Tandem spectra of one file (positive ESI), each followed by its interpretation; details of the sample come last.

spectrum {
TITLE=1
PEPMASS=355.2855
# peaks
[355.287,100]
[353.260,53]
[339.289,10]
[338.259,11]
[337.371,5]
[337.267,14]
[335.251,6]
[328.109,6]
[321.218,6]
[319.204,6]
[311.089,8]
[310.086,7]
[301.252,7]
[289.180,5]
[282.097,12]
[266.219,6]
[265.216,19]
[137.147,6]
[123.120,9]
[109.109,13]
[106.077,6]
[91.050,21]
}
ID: Mass differences fit NH3 to 338.259, 3 H2O to 301.252. Formula: undetermined. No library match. Observed at 1149 s.

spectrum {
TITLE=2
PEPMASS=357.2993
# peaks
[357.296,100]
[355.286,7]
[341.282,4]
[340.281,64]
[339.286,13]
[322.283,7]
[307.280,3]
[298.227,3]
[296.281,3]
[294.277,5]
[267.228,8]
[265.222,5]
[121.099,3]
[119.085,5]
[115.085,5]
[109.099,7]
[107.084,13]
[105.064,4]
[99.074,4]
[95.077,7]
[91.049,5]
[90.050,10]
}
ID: Ion formula probably C21H41O4+. Observed at 1252 s.

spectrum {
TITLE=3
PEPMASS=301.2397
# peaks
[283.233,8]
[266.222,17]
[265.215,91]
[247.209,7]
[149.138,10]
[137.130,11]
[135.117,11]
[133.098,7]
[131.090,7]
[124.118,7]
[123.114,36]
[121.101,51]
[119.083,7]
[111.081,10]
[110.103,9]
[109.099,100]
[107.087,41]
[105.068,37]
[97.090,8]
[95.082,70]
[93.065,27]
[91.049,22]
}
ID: Likely formula C17H32O4 ([M+H]+, ion C17H33O4+). Observed at 1048 s.
Fragment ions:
- 105.068: C8H9+
- 109.099: C8H13+
- 111.081: C7H11O+
- 121.101: C9H13+
- 123.114: C9H15+
- 135.117: C10H15+
- 137.130: C10H17+
- 265.215: C17H29O2+ (2 H2O lost)

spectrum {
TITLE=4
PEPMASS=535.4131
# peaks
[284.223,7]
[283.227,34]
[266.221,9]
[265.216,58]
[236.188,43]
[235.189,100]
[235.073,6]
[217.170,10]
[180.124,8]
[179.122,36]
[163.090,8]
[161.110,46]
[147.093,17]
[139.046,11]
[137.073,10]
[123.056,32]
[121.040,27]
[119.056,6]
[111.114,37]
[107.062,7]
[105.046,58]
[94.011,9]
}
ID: Ion formula probably C31H55N2O5+. A better scan would help confirm this. Observed at 1045 s.
Fragment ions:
- 94.011: CH4NO4+
- 105.046: C6H5N2+
- 121.040: C6H5N2O+
- 123.056: C6H7N2O+
- 217.170: C14H21N2+
- 235.189: C12H27O4+
- 265.216: C17H29O2+
- 283.227: C17H31O3+
- 284.223: C16H30NO3+

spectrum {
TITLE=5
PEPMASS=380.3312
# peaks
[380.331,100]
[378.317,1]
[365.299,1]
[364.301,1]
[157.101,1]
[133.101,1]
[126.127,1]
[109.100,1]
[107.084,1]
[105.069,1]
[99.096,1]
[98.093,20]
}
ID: The ion is C27H42N+. Observed at 1106 s.

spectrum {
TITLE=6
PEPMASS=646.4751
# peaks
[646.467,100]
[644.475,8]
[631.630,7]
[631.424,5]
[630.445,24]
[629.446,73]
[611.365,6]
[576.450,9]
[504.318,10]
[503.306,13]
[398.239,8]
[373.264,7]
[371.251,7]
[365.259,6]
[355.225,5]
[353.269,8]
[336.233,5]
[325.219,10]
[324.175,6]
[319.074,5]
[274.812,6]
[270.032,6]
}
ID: Mass differences fit NH3 to 629.446. Candidate ion formulas, none certain: C37H64N3O6+ (79% of fragment height). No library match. Observed at 1289 s.

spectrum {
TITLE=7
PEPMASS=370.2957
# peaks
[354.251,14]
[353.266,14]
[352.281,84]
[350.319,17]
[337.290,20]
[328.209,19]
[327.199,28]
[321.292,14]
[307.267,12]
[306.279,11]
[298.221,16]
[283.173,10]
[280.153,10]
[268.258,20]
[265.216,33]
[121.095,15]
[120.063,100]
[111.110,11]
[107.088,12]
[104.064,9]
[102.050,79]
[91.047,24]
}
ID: Mass differences fit NH3 to 353.266, H2O to 352.281, CH2O2 + H2O to 306.279. Fragments with one fitting formula: 121.095 C4H13N2O2+, 120.063 C4H10NO3+. Formula: undetermined. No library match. Observed at 1137 s.

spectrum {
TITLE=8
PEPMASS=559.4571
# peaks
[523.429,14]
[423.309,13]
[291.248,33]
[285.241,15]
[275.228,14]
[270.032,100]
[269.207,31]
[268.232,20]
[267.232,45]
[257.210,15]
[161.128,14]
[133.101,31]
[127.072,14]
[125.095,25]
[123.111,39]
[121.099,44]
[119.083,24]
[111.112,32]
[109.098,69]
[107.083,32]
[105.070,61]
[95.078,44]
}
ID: Ion formula probably C32H63O7+. Observed at 1417 s.

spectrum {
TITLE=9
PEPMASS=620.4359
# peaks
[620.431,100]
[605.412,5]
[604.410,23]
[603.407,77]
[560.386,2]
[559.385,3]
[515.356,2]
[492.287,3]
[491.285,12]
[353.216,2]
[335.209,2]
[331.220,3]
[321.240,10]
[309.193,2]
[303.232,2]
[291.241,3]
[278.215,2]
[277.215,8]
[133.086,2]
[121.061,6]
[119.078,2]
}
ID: Tentatively Igepal CA, CC(C)(C)CC(C)(C)c1ccc(OCCOCCOCCOCCOCCOCCOCCOCCOCCO)cc1 (C32H58O10, [M+NH4]+). Observed at 1423 s.
Possible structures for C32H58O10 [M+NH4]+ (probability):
- Igepal CA, CC(C)(C)CC(C)(C)c1ccc(OCCOCCOCCOCCOCCOCCOCCOCCOCCO)cc1 (0.51)
- none of these (0.49)
Fragment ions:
- 277.215: C18H29O2+
- 321.240: C20H33O3+
- 491.285: C24H43O10+
- 603.407: C32H59O10+ (NH3 lost)
- 620.431: C32H62NO10+ (precursor)

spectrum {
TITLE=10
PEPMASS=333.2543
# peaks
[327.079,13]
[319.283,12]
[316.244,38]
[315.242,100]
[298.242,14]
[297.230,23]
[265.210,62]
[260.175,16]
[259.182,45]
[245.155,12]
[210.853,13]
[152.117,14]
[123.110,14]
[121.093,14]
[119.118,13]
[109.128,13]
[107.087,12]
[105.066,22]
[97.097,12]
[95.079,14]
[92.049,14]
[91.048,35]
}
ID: Mass differences fit H2O to 315.242, 2 H2O to 297.230. Fragments with one fitting formula: 119.118 C5H15N2O+, 107.087 C8H11+. Formula: undetermined. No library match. Observed at 1259 s.

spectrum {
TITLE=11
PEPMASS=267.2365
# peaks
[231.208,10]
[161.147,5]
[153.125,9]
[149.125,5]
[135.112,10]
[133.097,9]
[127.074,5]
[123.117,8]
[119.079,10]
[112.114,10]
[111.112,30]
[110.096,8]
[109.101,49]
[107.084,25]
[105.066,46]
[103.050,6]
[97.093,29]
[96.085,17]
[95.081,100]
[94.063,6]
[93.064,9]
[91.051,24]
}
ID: Formula: undetermined. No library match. Observed at 1092 s.

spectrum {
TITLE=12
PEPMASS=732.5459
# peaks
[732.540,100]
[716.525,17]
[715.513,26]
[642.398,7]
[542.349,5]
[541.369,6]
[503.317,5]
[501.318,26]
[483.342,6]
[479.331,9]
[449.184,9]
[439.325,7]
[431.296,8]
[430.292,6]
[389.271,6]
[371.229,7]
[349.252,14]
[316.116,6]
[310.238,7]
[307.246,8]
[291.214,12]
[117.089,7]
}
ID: Mass differences fit NH3 to 715.513. Candidate ion formulas, none certain: C43H74NO8+ (91% of fragment height). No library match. Observed at 1298 s.

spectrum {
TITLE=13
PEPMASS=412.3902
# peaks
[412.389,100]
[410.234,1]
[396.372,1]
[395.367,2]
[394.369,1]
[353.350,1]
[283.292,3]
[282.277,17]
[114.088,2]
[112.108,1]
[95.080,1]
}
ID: Candidate ion formulas, none certain: C24H50N3O2+ (42% of fragment height). Top candidate: [M+H]+ of C24H49N3O2. Assuming C24H50N3O2+: peaks explained: 353.350 C22H45N2O+, 282.277 C18H36NO+. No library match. Observed at 1056 s.

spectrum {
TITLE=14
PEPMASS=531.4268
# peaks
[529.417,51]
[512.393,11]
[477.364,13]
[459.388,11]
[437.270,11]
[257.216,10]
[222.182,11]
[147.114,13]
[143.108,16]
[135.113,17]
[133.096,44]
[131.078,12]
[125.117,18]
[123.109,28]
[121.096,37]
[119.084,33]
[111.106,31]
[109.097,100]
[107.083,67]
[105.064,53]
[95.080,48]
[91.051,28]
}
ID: Fragments with one fitting formula: 143.108 C8H15O2+, 105.064 C3H9N2O2+. Formula: undetermined. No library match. Observed at 1315 s.

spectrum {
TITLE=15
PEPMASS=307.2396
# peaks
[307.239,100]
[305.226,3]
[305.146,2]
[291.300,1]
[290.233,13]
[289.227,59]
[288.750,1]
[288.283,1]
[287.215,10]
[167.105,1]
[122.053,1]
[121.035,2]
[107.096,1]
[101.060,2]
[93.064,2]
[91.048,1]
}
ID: Ion formula probably C16H36O3P+. Observed at 1170 s.

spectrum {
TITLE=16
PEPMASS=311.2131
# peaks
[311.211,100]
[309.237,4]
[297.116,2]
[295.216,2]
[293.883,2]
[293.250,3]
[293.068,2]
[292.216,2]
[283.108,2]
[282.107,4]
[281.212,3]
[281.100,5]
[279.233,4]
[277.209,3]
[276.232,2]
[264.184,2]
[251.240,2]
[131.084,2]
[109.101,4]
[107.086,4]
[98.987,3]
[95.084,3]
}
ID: Fragments with one fitting formula: 109.101 C8H13+, 107.086 C8H11+. Formula: undetermined. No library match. Observed at 1372 s.

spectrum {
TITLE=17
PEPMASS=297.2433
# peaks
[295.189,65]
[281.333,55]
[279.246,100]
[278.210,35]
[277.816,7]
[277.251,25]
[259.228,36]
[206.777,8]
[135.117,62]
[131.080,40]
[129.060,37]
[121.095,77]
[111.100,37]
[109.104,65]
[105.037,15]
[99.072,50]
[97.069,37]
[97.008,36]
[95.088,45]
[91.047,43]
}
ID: Ion formula probably C18H33O3+. A better scan would help confirm this. Much of the strong signal is not assigned to this ion. Observed at 1121 s.

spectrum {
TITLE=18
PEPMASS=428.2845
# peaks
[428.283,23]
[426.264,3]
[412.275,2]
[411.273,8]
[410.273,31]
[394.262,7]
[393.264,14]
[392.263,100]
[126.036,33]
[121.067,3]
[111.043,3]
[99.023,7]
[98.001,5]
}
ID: Mass differences fit H2O to 410.273, 2 H2O to 392.263. Formula: undetermined. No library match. Observed at 1191 s.

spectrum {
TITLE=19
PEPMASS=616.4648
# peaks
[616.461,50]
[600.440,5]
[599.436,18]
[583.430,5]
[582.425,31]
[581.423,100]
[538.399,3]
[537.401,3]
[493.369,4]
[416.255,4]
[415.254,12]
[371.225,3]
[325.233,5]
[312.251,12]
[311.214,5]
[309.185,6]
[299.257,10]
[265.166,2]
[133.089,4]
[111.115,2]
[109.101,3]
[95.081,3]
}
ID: Mass differences fit NH3 to 599.436, H2O + NH3 to 581.423. Candidate ion formulas, none certain: C36H62N3O5+ (94% of fragment height); C34H67NO6P+ (97% of fragment height). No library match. Observed at 1061 s.

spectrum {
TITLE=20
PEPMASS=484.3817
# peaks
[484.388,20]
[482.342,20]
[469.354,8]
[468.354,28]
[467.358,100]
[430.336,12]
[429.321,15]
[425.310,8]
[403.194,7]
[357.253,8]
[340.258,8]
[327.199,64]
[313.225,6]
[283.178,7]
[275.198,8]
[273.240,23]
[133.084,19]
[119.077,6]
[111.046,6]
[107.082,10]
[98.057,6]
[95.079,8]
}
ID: Ion formula probably C24H54NO8+. A better scan would help confirm this. Observed at 1414 s.
Fragment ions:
- 133.084: C6H13O3+
- 327.199: C14H31O8+
- 425.310: C21H45O8+ (C3H9N lost)
- 467.358: C24H51O8+ (NH3 lost)
- 468.354: C23H50NO8+ (CH4 lost)
- 484.388: C24H54NO8+ (precursor)

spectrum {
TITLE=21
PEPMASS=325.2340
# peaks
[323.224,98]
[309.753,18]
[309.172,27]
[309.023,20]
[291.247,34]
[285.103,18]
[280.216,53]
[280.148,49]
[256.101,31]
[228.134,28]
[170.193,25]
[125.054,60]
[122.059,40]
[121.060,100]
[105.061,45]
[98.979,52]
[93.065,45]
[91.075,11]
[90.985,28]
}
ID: Mass differences fit H2S to 291.247. Fragments with one fitting formula: 91.075 C4H11O2+. Formula: undetermined. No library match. Observed at 1286 s.

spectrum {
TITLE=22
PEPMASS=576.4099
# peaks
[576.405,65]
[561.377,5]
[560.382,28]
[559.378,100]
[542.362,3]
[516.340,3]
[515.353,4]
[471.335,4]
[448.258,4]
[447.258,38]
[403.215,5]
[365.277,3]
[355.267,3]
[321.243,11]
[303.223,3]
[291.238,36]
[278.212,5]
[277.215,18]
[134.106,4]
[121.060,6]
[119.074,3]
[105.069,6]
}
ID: Ion formula probably C30H58NO9+. Observed at 1426 s.
Fragment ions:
- 105.069: C8H9+
- 277.215: C18H29O2+
- 278.212: C17H28NO2+
- 447.258: C22H39O9+
- 559.378: C30H55O9+ (NH3 lost)
- 576.405: C30H58NO9+ (precursor)

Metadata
Source: Bacteria (unidentified marine isolate)
Instrument: micrOTOF-Q II
Extract: ethyl acetate
Method: C18 reverse phase, ESI positive, micrOTOF-Q II
Insecticidal activity class: C
Medium: A1 liquid medium
Material: bacterial culture extract
Title: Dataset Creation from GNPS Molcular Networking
